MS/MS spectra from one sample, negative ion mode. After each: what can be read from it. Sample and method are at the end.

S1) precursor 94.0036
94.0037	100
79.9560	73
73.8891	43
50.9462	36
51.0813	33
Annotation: Likely inorganic or metal-containing ion. (p = 0.65). RT = 10.4 min Energy setting: 30.

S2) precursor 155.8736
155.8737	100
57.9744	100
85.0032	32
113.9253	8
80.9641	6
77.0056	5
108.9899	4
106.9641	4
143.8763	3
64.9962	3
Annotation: Likely inorganic or metal-containing ion. A better scan would help confirm this. (p = 0.78). RT = 10.5 min Energy setting: 30.

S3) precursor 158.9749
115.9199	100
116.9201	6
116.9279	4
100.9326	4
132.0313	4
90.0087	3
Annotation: Likely inorganic or metal-containing ion. (p = 0.80). RT = 10.5 min Energy setting: 30.

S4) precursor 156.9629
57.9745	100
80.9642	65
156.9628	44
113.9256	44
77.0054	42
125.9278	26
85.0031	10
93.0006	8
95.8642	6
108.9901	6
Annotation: Likely inorganic or metal-containing ion. (p = 0.80). RT = 10.5 min Energy setting: 30.

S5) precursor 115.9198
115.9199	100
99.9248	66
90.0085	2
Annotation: Likely inorganic or metal-containing ion. (p = 0.80). RT = 10.4 min Energy setting: 30.

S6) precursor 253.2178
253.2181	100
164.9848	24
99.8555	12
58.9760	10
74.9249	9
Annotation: Ion formula probably C16H29O2-. RT = 10.4 min Energy setting: 30.

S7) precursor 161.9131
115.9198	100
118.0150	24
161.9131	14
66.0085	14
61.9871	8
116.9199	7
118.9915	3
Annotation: Likely inorganic or metal-containing ion. (p = 0.80). RT = 10.5 min Energy setting: 30.

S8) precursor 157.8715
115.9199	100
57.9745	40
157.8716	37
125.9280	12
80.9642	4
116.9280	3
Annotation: Likely inorganic or metal-containing ion. (p = 0.80). RT = 10.5 min Energy setting: 30.

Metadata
Instrument: Thermo Q Exactive Orbitrap
Run type: pooled QC
Method: negative mode, reversed phase
Run details: material: Cultured cells; chromatography: Reversed phase; Acquity UPLC HSS T3 (150 x 2.1mm,1.8um)
Study: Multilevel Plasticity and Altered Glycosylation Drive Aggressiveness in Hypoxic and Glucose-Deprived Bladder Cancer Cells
